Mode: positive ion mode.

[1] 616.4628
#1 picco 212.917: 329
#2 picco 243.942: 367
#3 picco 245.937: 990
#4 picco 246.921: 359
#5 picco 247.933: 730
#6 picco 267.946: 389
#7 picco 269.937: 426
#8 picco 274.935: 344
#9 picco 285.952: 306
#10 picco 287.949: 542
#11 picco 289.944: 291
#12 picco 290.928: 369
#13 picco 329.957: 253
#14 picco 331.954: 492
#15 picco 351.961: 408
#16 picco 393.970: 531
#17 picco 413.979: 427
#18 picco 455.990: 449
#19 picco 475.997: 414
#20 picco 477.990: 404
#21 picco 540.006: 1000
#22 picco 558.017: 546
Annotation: Ion formula C30H66NO11+; adduct and structure open. A better scan would help confirm this. Much of the strong signal is not assigned to this ion. Elutes at 4.8 min.

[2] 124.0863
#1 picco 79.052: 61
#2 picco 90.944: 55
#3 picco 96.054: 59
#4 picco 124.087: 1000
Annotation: Ion formula C6H10N3+; adduct and structure open. A better scan would help confirm this. Elutes at 4.8 min.

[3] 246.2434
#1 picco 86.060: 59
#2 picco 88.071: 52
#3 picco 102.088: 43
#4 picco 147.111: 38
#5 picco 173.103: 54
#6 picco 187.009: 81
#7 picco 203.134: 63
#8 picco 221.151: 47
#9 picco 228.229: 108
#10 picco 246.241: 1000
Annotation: Ion formula probably C14H32NO2+. Elutes at 3.9 min.

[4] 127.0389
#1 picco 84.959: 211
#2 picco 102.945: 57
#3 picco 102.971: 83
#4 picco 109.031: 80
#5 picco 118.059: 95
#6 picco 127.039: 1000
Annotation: Ion formula probably C6H7O3+. Elutes at 1.4 min.

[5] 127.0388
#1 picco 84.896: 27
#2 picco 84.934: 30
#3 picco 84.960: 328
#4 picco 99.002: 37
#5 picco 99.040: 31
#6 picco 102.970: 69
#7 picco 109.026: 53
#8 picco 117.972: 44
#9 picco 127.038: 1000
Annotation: Likely inorganic or metal-containing ion. (p = 0.80). Elutes at 0.7 min.

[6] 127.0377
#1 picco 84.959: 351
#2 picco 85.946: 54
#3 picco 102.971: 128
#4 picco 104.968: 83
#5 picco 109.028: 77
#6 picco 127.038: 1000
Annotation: Likely inorganic or metal-containing ion. A better scan would help confirm this. (p = 0.72). Elutes at 1.8 min.

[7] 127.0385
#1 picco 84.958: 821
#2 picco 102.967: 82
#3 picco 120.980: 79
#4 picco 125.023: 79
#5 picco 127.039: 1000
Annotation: Ion formula probably C6H7O3+. A better scan would help confirm this. Elutes at 0.7 min.

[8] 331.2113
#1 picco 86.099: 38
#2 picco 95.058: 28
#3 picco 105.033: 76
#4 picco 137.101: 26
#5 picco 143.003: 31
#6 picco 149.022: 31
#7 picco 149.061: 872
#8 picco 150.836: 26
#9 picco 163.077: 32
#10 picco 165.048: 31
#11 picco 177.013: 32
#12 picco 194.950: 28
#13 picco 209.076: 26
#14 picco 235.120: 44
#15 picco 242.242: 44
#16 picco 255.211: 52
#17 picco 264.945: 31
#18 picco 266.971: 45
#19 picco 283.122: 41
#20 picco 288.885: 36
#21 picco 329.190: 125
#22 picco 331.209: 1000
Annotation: Tentative formulas, best first: C17H31O6+ 0.10. Elutes at 3.1 min.

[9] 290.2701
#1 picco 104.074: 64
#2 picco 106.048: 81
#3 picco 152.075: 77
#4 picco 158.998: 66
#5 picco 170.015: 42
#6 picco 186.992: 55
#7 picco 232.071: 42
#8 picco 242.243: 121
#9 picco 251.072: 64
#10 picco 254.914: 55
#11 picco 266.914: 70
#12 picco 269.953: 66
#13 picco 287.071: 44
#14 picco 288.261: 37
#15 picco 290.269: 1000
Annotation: Ion formula probably C16H36NO3+. A better scan would help confirm this. Elutes at 4.7 min.

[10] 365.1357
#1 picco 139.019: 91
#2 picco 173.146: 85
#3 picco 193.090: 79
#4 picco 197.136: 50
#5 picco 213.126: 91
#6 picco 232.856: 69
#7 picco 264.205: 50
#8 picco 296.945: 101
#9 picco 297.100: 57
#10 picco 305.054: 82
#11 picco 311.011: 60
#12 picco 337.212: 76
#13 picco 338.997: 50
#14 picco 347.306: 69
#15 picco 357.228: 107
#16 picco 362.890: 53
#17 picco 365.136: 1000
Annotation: Ion formula probably C20H22NaO5+. Another ion of the same compound would help confirm this. Elutes at 0.6 min.

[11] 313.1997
#1 picco 91.038: 63
#2 picco 98.987: 67
#3 picco 105.035: 115 <C7H5O+>
#4 picco 106.043: 63
#5 picco 140.908: 40
#6 picco 149.059: 1000 <C9H9O2+>
#7 picco 150.056: 56
#8 picco 167.043: 72
#9 picco 196.988: 36
#10 picco 198.039: 58
#11 picco 198.939: 52
#12 picco 204.117: 47
#13 picco 222.995: 43
#14 picco 226.099: 38
#15 picco 229.077: 54
#16 picco 247.086: 38
#17 picco 247.178: 38
#18 picco 256.196: 52
#19 picco 277.040: 36
#20 picco 281.089: 47
Annotation: Ion formula probably C17H29O5+. A better scan would help confirm this. (p = 0.85). Elutes at 4.0 min.
Ranked candidates for C17H28O5 [M+H]+: Arteether, CCOC1OC2OC3(C)CCC4C(C)CCC(C1C)C24OO3: 18% | 7-O-methylkoninginin D, CCCCCCC(O)C1CC(OC)C2=C(O1)C(O)CCC2=O: 3% | none of these: 79%

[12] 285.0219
#1 picco 92.035: 32
#2 picco 92.051: 80
#3 picco 101.053: 40
#4 picco 108.042: 120
#5 picco 110.058: 24
#6 picco 115.077: 32
#7 picco 121.100: 28
#8 picco 152.059: 34
#9 picco 156.011: 1000 <C6H6NO2S+>
#10 picco 157.017: 31
#11 picco 158.007: 53
#12 picco 173.063: 24
#13 picco 191.962: 39
#14 picco 219.024: 40 <C10H7N2O2S+>
#15 picco 237.056: 24
#16 picco 242.030: 34
#17 picco 266.990: 26
#18 picco 269.135: 31
#19 picco 279.908: 24
#20 picco 281.056: 30
#21 picco 281.971: 33
#22 picco 285.022: 369 <C10H10ClN4O2S+ precursor>
Annotation: Tentatively Sulfachloropyridazine, Nc1ccc(S(=O)(=O)Nc2ccc(Cl)nn2)cc1 (C10H9ClN4O2S, [M+H]+). A better scan would help confirm this. (p = 0.52). Elutes at 2.5 min.
Ranked candidates for C10H9ClN4O2S [M+H]+: Sulfachloropyridazine, Nc1ccc(S(=O)(=O)Nc2ccc(Cl)nn2)cc1: 52% | Sulfaclozine, Nc1ccc(S(=O)(=O)Nc2cncc(Cl)n2)cc1: 34% | sulfachlorpyrazine, Nc1ccc(S(=O)(=O)Nc2cnc(Cl)cn2)cc1: 3% | none of these: 11%

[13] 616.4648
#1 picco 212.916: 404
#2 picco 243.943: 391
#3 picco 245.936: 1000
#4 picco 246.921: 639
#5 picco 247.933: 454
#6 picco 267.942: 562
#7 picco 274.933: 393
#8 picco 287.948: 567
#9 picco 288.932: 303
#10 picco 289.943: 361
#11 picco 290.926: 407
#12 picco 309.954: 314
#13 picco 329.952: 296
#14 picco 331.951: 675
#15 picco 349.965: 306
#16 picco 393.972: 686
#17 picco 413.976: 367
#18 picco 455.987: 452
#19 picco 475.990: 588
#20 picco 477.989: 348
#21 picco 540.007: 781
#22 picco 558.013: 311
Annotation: Ion formula probably C30H66NO11+. A better scan would help confirm this. Much of the strong signal is not assigned to this ion. Elutes at 4.9 min.

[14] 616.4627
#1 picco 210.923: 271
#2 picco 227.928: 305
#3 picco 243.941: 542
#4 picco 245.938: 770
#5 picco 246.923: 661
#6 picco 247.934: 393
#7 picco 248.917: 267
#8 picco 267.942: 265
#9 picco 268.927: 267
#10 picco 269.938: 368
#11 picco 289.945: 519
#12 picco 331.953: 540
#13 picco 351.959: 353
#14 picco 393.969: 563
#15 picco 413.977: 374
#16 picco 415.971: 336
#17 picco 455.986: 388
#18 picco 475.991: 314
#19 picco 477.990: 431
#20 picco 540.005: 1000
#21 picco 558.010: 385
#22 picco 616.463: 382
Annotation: Ion formula probably C30H66NO11+. A better scan would help confirm this. Much of the strong signal is not assigned to this ion. Elutes at 4.9 min.

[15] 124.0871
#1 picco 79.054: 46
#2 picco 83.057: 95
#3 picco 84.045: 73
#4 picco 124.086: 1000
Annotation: Ion formula C6H10N3+; adduct and structure open. Elutes at 4.0 min.

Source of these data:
Mass spectrometer: impact
Method: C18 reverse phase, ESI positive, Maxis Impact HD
Run type: blank
Study: Malawi Legume Study
